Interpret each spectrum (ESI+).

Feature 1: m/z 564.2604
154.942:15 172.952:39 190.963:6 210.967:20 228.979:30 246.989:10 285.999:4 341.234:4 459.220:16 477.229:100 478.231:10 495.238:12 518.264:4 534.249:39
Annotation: Neutral losses: CH2O to 534.249. Ranked ion formulas (unconfirmed): C27H43NNaO8S+ (83% of fragment height). Elutes at 6.8 min.

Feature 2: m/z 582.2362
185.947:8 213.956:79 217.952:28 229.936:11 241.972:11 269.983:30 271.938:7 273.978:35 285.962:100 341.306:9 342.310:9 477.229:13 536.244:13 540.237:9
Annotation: Not annotated. Elutes at 6.8 min.

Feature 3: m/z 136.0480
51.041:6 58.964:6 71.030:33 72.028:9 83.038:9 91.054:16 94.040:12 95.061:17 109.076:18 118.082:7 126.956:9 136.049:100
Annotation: No confident match or formula. Elutes at 6.8 min.
